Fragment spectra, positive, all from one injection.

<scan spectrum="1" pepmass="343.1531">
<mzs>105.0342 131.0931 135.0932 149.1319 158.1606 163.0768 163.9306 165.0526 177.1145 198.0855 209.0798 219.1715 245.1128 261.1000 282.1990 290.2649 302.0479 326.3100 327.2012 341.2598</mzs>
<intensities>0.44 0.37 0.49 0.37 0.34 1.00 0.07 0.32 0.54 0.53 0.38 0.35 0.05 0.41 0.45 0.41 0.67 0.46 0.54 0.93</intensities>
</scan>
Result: Ion formula probably C20H23O5+. This scan alone may not settle the call. Much of the strong signal is not assigned to this ion. Eluted at 440 s.

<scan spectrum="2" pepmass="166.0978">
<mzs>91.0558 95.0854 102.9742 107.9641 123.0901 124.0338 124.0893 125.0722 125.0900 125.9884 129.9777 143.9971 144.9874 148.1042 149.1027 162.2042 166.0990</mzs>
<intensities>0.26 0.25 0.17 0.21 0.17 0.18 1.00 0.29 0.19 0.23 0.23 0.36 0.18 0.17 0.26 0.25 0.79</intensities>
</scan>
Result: Composition C8H12N3O+; not identified further. This scan alone may not settle the call. Eluted at 441 s.

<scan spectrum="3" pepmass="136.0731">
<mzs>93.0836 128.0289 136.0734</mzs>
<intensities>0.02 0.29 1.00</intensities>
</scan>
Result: Ion formula probably C6H11NNaO+. This scan alone may not settle the call. Eluted at 441 s.

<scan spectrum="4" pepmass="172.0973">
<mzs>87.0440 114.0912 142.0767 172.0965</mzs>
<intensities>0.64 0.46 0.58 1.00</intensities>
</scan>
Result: Likely formula C8H13NO3 ([M+H]+, ion C8H14NO3+). Estimated probability 0.80. Eluted at 442 s.
Assigned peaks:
87.0440: C4H7O2+ (loss of C4H7NO)
114.0912: C6H12NO+ (loss of C2H2O2)
172.0965: C8H14NO3+ (precursor)

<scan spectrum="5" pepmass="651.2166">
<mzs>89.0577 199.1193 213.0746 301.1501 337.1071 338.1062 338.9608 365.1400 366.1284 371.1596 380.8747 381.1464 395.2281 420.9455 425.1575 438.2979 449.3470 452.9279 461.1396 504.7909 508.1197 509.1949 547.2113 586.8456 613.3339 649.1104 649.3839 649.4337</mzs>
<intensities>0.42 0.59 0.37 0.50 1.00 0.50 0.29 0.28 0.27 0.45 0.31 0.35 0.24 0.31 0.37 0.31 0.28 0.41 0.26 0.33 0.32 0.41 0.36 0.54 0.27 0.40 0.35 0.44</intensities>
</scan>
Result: Ion formula probably C36H36NaO10+. This ion alone may not settle the call. Eluted at 443 s.

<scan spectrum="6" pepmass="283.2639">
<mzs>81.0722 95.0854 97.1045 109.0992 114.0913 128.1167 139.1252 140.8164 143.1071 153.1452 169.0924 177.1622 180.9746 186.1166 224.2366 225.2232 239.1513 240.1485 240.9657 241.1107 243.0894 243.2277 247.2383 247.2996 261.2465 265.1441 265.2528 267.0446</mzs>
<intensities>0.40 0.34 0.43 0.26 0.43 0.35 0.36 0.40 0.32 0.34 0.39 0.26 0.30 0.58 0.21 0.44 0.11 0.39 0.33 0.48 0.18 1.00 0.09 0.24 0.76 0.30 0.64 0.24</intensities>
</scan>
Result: Ion formula probably C18H35O2+. Much of the strong signal is not assigned to this ion. Eluted at 445 s.

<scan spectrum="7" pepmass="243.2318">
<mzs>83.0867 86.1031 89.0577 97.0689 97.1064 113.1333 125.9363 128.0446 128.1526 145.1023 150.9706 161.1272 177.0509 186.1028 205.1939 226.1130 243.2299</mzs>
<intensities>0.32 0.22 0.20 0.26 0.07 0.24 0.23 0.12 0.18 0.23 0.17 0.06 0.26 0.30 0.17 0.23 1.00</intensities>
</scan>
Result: Ion formula probably C15H31O2+. Eluted at 447 s.

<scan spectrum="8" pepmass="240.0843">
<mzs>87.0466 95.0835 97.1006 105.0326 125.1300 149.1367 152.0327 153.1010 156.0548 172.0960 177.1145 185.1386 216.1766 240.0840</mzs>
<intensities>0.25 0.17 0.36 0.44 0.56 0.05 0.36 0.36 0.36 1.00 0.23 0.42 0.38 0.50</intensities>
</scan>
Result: Ion formula probably C9H15NNaO5+. This ion alone may not settle the call. Eluted at 449 s.

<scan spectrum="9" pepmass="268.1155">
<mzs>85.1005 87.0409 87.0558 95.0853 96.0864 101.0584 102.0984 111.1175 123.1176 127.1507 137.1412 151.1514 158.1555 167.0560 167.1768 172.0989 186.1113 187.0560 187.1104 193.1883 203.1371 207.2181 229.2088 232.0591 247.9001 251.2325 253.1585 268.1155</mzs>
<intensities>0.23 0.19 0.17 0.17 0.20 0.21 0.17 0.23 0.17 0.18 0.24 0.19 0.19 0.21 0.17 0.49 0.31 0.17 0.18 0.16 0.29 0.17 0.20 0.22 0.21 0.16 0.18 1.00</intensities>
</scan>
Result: Low-mass fragments fit 111.1175 C8H15+, 87.0558 C3H7N2O+, 85.1005 C6H13+. No formula scored well. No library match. Eluted at 450 s.

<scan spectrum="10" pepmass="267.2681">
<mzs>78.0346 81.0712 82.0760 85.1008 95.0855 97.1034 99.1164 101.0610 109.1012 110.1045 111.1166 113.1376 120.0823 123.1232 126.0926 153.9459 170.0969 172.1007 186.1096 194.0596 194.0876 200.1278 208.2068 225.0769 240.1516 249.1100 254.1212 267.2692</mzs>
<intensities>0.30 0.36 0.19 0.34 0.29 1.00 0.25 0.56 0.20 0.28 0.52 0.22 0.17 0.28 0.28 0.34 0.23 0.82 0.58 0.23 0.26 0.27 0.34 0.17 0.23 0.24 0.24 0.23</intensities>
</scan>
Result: Low-mass fragments fit 111.1166 C8H15+, 109.1012 C8H13+, 99.1164 C7H15+, 85.1008 C6H13+, 81.0712 C6H9+. No formula scored well. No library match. Eluted at 453 s.

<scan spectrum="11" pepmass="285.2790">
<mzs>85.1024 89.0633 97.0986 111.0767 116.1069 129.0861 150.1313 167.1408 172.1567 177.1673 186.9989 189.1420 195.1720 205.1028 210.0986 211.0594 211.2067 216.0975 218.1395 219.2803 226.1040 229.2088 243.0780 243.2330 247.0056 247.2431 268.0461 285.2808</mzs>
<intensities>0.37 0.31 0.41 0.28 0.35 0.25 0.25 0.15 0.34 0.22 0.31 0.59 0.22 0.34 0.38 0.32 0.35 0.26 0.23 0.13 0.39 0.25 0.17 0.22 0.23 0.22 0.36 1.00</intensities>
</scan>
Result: Ion formula probably C18H37O2+. Much of the strong signal is not assigned to this ion. Eluted at 456 s.

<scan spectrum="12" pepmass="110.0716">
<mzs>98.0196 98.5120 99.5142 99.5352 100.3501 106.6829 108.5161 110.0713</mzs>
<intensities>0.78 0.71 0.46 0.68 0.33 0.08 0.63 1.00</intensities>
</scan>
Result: Ion formula probably C5H8N3+. This scan alone may not settle the call. Much of the strong signal is not assigned to this ion. Eluted at 457 s.

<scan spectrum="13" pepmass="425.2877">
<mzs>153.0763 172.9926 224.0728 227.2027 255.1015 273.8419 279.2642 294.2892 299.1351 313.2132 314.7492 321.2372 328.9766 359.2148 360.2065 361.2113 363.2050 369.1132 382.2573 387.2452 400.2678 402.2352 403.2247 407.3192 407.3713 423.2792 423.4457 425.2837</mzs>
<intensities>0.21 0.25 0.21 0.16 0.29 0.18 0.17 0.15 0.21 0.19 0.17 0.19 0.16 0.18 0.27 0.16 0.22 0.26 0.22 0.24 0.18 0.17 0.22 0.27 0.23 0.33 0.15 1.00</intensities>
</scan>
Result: Ion formula probably C22H42NaO6+. This ion alone may not settle the call. Much of the strong signal is not assigned to this ion. Eluted at 459 s.

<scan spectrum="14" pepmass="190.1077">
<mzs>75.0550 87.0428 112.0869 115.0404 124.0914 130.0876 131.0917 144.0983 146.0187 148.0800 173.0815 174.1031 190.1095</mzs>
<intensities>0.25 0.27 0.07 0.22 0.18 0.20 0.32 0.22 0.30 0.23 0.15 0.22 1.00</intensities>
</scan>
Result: Ion formula probably C8H16NO4+. Eluted at 460 s.

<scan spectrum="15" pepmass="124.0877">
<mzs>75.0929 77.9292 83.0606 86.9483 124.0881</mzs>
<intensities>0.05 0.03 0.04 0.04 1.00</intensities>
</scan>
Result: Ion formula probably C6H10N3+. This scan alone may not settle the call. Eluted at 462 s.

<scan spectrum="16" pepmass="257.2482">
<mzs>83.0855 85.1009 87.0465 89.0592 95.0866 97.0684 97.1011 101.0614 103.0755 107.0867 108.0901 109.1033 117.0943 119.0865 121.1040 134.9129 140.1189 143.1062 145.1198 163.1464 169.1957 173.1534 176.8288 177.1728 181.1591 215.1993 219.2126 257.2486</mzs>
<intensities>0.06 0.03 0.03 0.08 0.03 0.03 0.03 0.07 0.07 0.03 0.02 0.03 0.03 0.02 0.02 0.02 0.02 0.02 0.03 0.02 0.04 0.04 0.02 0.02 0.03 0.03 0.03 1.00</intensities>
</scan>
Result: Composition C16H33O2+; not identified further. Eluted at 466 s.

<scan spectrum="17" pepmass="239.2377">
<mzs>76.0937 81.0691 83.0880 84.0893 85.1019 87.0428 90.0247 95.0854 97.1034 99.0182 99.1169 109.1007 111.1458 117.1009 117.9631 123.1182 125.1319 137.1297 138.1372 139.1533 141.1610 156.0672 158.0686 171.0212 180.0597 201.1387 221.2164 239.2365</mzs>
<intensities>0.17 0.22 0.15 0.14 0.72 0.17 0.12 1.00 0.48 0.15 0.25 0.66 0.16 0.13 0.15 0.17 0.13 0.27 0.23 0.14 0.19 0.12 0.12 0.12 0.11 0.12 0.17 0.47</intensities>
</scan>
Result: Ion formula probably C16H31O+. Eluted at 466 s.

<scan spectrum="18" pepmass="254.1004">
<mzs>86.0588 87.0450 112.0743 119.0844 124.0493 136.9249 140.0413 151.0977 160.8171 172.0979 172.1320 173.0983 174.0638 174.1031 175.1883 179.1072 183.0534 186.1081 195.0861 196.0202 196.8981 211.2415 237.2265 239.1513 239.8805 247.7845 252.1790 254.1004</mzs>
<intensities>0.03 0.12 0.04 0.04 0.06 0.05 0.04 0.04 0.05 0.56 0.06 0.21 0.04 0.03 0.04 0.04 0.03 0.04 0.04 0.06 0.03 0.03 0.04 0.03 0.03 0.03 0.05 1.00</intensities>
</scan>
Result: Ion formula probably C10H17NNaO5+. Estimated probability 0.57. Eluted at 469 s.
Chance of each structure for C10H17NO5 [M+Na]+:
2-[acetyl(2-acetyloxyethyl)amino]ethyl acetate, CC(=O)OCCN(CCOC(C)=O)C(C)=O (0.38)
something else (0.62)
Assigned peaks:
86.0588: C4H8NO+
87.0450: C4H7O2+
151.0977: C6H15O4+
172.0979: C8H14NO3+ (loss of C2H3NaO2)
196.0202: C6H7NNaO5+ (loss of C4H10)
254.1004: C10H17NNaO5+ (precursor)

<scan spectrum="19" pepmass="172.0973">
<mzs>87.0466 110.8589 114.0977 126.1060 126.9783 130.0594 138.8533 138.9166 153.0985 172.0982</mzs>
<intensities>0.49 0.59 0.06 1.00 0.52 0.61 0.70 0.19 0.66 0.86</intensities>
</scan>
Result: Ion formula probably C8H14NO3+. This scan alone may not settle the call. Much of the strong signal is not assigned to this ion. Eluted at 470 s.

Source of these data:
Organism: Homo sapiens
Acquired on: maXis (Bruker Daltonics maXis series)
Preparation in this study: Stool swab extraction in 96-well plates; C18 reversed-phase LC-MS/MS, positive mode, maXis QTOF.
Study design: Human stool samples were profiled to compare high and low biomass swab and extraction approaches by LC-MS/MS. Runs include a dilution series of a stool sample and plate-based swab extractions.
Material: human stool
Title: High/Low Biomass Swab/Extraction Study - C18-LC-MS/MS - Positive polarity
